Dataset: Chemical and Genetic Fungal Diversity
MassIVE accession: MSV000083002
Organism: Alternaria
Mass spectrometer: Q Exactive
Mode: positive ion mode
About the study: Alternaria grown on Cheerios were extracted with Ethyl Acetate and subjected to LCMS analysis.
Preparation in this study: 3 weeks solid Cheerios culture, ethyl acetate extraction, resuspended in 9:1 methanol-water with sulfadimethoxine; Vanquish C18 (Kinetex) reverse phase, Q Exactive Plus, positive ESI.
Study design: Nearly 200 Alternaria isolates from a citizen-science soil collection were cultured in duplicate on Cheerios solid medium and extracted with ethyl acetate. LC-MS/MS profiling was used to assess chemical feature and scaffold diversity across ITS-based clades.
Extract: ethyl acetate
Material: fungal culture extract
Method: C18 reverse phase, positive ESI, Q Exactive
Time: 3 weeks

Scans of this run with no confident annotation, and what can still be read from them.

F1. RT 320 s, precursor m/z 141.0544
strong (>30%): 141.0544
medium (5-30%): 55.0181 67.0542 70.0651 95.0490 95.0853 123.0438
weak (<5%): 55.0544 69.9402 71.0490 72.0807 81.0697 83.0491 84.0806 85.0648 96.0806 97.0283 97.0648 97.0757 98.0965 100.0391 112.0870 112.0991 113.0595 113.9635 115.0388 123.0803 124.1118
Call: Precursor loses H2O to 123.0438, CO to 113.0595, CH2O2 to 95.0490, C2H2O3 to 67.0542. By mass alone: 123.0438 C7H7O2+, 115.0388 C5H7O3+, 113.0595 C6H9O2+, 100.0391 C4H6NO2+, 97.0648 C6H9O+, 97.0283 C5H5O2+, 95.0490 C6H7O+, 85.0648 C5H9O+, 83.0491 C5H7O+, 81.0697 C6H9+, 71.0490 C4H7O+, 67.0542 C5H7+, 55.0544 C4H7+, 55.0181 C3H3O+. No formula scored well. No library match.

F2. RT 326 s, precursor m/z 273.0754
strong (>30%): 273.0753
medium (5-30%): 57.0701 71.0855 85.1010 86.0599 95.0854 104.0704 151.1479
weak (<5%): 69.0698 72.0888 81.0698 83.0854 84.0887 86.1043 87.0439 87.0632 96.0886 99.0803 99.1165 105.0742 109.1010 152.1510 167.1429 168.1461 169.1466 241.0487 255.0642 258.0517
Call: C15H13O5+; most likely C15H12O5 as [M+H]+. No structure assigned.

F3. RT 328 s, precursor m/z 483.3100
strong (>30%): 139.1115 [C9H15O+] 155.0448 233.1066 483.3098 [precursor]
medium (5-30%): 67.0543 [C5H7+] 69.0335 [C4H5O+] 69.0699 [C5H9+] 71.0855 [C5H11+] 81.0698 [C6H9+] 93.0697 [C7H9+] 95.0490 [C6H7O+] 95.0854 [C7H11+] 99.0440 [C5H7O2+] 107.0491 [C7H7O+] 107.0853 [C8H11+] 109.1010 [C8H13+] 119.0854 [C9H11+] 121.1009 123.0803 [C8H11O+] 123.1167 [C9H15+] 137.0959 [C9H13O+] 232.0989 245.1067 345.2052 [C21H29O4+ (C9H14O lost)] 369.1333 435.2864 437.3026 465.2915
Call: Ion formula probably C30H43O5+. May be an in-source fragment. Confidence 0.82.

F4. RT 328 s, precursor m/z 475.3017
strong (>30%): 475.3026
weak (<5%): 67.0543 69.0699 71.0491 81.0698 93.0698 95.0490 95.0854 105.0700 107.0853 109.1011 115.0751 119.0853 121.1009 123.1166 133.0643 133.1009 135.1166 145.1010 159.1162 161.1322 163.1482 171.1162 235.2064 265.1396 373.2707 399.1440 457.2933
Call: Tentative formulas, best first: C26H44NaO6+ (score 0.77, explains 100%). If right, neutral C26H44O6, [M+Na]+. If C26H44NaO6+: main product ions: 457.2933 C26H42NaO5+, 373.2707 C22H38NaO3+, 265.1396 C13H22NaO4+, 171.1162 C13H15+, 163.1482 C12H19+, 161.1322 C12H17+, 159.1162 C12H15+, 145.1010 C11H13+, 135.1166 C10H15+, 133.1009 C10H13+, 133.0643 C9H9O+, 123.1166 C9H15+, 119.0853 C9H11+, 115.0751 C6H11O2+, 109.1011 C8H13+, 107.0853 C8H11+, 105.0700 C8H9+, 95.0854 C7H11+, 95.0490 C6H7O+, 93.0698 C7H9+, 81.0698 C6H9+, 71.0491 C4H7O+, 69.0699 C5H9+, 67.0543 C5H7+. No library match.

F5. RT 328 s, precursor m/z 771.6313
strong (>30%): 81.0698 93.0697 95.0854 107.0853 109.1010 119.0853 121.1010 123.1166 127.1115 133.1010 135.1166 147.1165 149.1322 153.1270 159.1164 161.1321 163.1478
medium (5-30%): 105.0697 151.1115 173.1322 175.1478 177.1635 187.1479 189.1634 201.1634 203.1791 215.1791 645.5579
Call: By mass alone: 173.1322 C13H17+, 163.1478 C12H19+, 161.1321 C12H17+, 159.1164 C12H15+, 153.1270 C10H17O+, 151.1115 C10H15O+, 149.1322 C11H17+, 147.1165 C11H15+, 135.1166 C10H15+, 133.1010 C10H13+, 127.1115 C8H15O+, 123.1166 C9H15+, 119.0853 C9H11+, 109.1010 C8H13+, 107.0853 C8H11+, 105.0697 C8H9+, 95.0854 C7H11+, 93.0697 C7H9+, 81.0698 C6H9+. No formula scored well. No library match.

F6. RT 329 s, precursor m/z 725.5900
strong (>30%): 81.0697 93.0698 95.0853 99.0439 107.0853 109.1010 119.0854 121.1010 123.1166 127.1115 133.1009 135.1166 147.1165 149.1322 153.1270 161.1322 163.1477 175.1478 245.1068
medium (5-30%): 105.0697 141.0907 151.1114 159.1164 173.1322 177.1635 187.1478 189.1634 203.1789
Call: By mass alone: 173.1322 C13H17+, 163.1477 C12H19+, 161.1322 C12H17+, 159.1164 C12H15+, 153.1270 C10H17O+, 151.1114 C10H15O+, 149.1322 C11H17+, 147.1165 C11H15+, 141.0907 C8H13O2+, 135.1166 C10H15+, 133.1009 C10H13+, 127.1115 C8H15O+, 123.1166 C9H15+, 119.0854 C9H11+, 109.1010 C8H13+, 107.0853 C8H11+, 105.0697 C8H9+, 99.0439 C5H7O2+, 95.0853 C7H11+, 93.0698 C7H9+, 81.0697 C6H9+. No formula scored well. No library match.

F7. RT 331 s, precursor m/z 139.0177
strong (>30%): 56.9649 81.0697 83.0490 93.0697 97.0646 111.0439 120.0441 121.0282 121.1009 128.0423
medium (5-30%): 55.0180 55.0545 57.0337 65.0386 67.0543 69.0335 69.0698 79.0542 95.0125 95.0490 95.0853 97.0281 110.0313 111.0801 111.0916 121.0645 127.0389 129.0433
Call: Probably not a sample metabolite as such: calcium adduct ion, CaC4H7N2O+. A better scan would help confirm this. Confidence 0.77.

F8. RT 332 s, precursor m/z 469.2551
strong (>30%): 469.2554 [precursor]
medium (5-30%): 67.0543 [C5H7+] 81.0697 [C6H9+] 95.0490 [C6H7O+] 95.0854 [C7H11+] 107.0853 [C8H11+] 109.1010 [C8H13+] 119.0853 [C9H11+] 121.1010 123.0801 [C8H11O+] 133.1009 [C10H13+] 145.1010 [C11H13+] 159.1165 [C12H15+] 245.1142 [C13H18NaO3+] 247.1298 [C13H20NaO3+] 249.1457 [C13H22NaO3+] 263.1248 [C13H20NaO4+] 265.1405 [C13H22NaO4+] 451.3202
weak (<5%): 69.0698 [C5H9+] 93.0697 [C7H9+] 97.0646 [C6H9O+] 105.0697 [C8H9+] 131.0853 [C10H11+] 147.1165 [C11H15+] 173.1319 [C13H17+] 187.1479 [C14H19+] 433.3093
Call: Ion formula probably C26H38NaO6+. Confidence 0.82.

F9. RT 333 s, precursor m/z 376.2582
strong (>30%): 376.2582 [precursor]
medium (5-30%): 57.0701 [C4H9+ (*C(C)(C)C)] 209.1283 [C11H17N2O2+ (C10H17NO lost)] 293.1844 [C16H25N2O3+ (C5H9N lost)] 302.1856 [C17H24N3O2+ (C4H10O lost)]
weak (<5%): 67.0542 [C5H7+] 69.0698 [C5H9+] 71.0491 [C4H7O+] 81.0697 [C6H9+] 93.0696 [C7H9+] 95.0490 [C6H7O+] 95.0853 [C7H11+] 105.0698 [C8H9+] 107.0854 [C8H11+] 109.1009 [C8H13+] 119.0851 [C9H11+] 121.1008 133.1008 [C10H13+] 145.0645 [C10H9O+] 169.0832 210.1116 [C11H16NO3+ (C10H18N2 lost)] 218.1284 [C12H16N3O+ (C9H18O2 lost)] 219.1128 [C12H15N2O2+ (C9H19NO lost)] 275.1751 [C16H23N2O2+ (*c1cc(NC(=O)C(C)(C)C)cc(NC(=O)C(C)(C)C)c1)] 292.2014 [C16H26N3O2+ (*Nc1cc(NC(=O)C(C)(C)C)cc(NC(=O)C(C)(C)C)c1)] 294.1887 303.1884 358.2459
Call: Likely CC(C)(C)C(=O)Nc1cc(NC(=O)C(C)(C)C)cc(NC(=O)C(C)(C)C)c1 (C21H33N3O3, [M+H]+). Confidence 0.74.
Candidates for C21H33N3O3 [M+H]+, with the chance of each: 0.74 CC(C)(C)C(=O)Nc1cc(NC(=O)C(C)(C)C)cc(NC(=O)C(C)(C)C)c1; 0.26 none of these

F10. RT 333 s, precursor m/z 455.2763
strong (>30%): 455.2763 [precursor]
medium (5-30%): 81.0697 [C6H9+] 95.0490 [C6H7O+] 95.0853 [C7H11+] 177.1022 247.1300 249.1456
weak (<5%): 67.0542 [C5H7+] 69.0698 [C5H9+] 71.0491 [C4H7O+] 93.0697 [C7H9+] 105.0696 [C8H9+] 107.0854 [C8H11+] 109.0646 [C7H9O+] 109.1010 [C8H13+] 119.0853 [C9H11+] 121.1009 123.1166 [C9H15+] 131.0853 [C10H11+] 137.0596 [C8H9O2+] 145.1009 [C11H13+] 159.1165 [C12H15+] 175.1479 [C13H19+] 187.1113 [C13H15O+] 229.1199 253.1950 [C19H25+] 279.2321 [C18H31O2+ (C10H8O3 lost)] 437.2208
Call: Ion formula probably C28H39O5+. A better scan would help confirm this. Confidence 0.75.
Candidates, with the chance of each: 0.23 withanolide B, CC1=C(C)C(=O)OC(C(C)C2CCC3C4C5OC5C5(O)CC=CC(=O)C5(C)C4CCC23C)C1 as [M+H]+; 0.03 Asperflosterol, CC(C)C(C)C(O)C1OC2CC3(O)C4=C(C(=O)C(O)C3(C)C2C1C)C1(C)CCC(O)CC1(O)C=C4 as [M+H-2H2O]+; 0.74 none of these

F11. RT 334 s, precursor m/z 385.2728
strong (>30%): 81.0697 [C6H9+] 93.0697 [C7H9+] 95.0853 [C7H11+] 107.0853 [C8H11+] 109.1010 [C8H13+] 119.0853 [C9H11+] 121.1009 135.1165 [C10H15+] 149.1321 [C11H17+] 153.0543 [C8H9O3+] 233.1067 385.2727 [precursor]
medium (5-30%): 105.0697 [C8H9+] 123.1165 [C9H15+] 125.0595 [C7H9O2+] 133.1009 [C10H13+] 145.1009 [C11H13+] 147.1165 [C11H15+] 151.0750 [C9H11O2+] 157.1006 [C12H13+] 159.1164 [C12H15+] 161.1321 [C12H17+] 163.1477 [C12H19+] 173.1321 [C13H17+] 185.1321 [C14H17+] 215.1789 [C16H23+ (C9H14O3 lost)] 231.1374 [C15H19O2+ (C10H18O lost)] 367.2617 [C25H35O2+ (H2O lost)]
Call: Likely terpestacin, CC1=CCC2(C)C(=O)C(O)=C(C(C)CO)C2CC=C(C)C(O)CCC(C)=CCC1 (C25H38O4, [M+H-H2O]+). Likely class: Prenol lipids. Confidence 0.76.
Candidates for C25H38O4 [M+H-H2O]+, with the chance of each: 0.76 terpestacin, CC1=CCC2(C)C(=O)C(O)=C(C(C)CO)C2CC=C(C)C(O)CCC(C)=CCC1; 0.24 none of these

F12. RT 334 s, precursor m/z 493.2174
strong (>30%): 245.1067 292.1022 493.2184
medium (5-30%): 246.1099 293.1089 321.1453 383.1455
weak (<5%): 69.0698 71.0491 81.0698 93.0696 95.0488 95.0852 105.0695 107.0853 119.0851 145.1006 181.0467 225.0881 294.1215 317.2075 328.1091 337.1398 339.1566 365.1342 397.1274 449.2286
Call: Ion formula probably C27H34NaO7+. Much of the strong signal is not assigned to this ion.

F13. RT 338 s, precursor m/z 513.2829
strong (>30%): 495.2713 513.2819 [precursor]
medium (5-30%): 69.0698 [C5H9+] 97.0646 [C6H9O+] 123.0802 [C8H11O+] 213.1268 [C15H17O+] 236.1488 307.1494 355.2266 [C23H31O3+ (C7H10O4 lost)] 369.1331 [C21H21O6+ (C9H20O lost)] 371.1396 381.2054 [C24H29O4+ (C6H12O3 lost)] 427.2102 [C25H31O6+ (C5H10O lost)] 439.2827 [C28H39O4+ (C2H2O3 lost)] 449.2678 [C29H37O4+ (CH2O2 + H2O lost)] 451.2828 [C29H39O4+ (CH2O3 lost)] 453.2624 [C28H37O5+ (C2H4O2 lost)] 465.2627 [C29H37O5+ (CH4O2 lost)] 467.2781 [C29H39O5+ (CH2O2 lost)] 477.2606 496.2772
weak (<5%): 81.0697 [C6H9+] 95.0853 [C7H11+] 99.0438 [C5H7O2+] 127.0729 247.1297 275.1169 469.2949 [C29H41O5+ (CO2 lost)]
Call: Ion formula probably C30H41O7+. Confidence 0.77.

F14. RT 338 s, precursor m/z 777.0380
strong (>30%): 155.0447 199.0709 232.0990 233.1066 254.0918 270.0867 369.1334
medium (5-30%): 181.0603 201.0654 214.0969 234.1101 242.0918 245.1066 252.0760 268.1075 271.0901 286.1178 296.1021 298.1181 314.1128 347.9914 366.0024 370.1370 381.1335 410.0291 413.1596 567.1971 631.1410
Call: By mass alone: 155.0447 C6H7N2O3+. No formula scored well. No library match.

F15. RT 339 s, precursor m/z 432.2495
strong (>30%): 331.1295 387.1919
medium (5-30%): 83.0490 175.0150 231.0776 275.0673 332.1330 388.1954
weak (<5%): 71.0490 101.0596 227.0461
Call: Precursor loses C2H7N to 387.1919. By mass alone: 83.0490 C5H7O+. Tentative formulas, best first: C21H39NO6P+ (score 0.40, explains 84%). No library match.

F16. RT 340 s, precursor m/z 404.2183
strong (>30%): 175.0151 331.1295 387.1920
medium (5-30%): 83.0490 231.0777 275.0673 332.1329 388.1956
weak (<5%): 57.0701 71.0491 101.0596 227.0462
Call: Reads as metal adduct ion. Confidence 0.57.

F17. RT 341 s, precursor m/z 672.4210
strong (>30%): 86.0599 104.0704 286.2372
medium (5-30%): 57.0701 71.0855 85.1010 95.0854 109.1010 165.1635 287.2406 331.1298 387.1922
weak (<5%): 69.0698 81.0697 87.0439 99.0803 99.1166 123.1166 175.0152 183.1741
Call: By mass alone: 165.1635 C12H21+, 109.1010 C8H13+, 104.0704 C4H10NO2+, 95.0854 C7H11+, 86.0599 C4H8NO+, 85.1010 C6H13+, 71.0855 C5H11+, 57.0701 C4H9+. Tentative formulas, best first: C37H58N3O8+ (score 0.22, explains 93%). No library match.

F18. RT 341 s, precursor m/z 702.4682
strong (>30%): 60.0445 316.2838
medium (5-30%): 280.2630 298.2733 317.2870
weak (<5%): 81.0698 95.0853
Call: By mass alone: 60.0445 C2H6NO+. Tentative formulas, best first: C36H68N3O8S+ (score 0.13, explains 98%). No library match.

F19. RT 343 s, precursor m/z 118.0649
strong (>30%): 91.0541 [C7H7+ (HCN lost)] 95.0490 118.0649 [precursor]
medium (5-30%): 53.0389 [C4H5+ (C4H3N lost)] 60.0445 72.0807 115.0540
weak (<5%): 57.0700 58.0654 59.0731 79.0539 100.0755 100.1119 105.0446 116.0572
Call: The ion is C8H8N+. A better scan would help confirm this. Confidence 0.92.
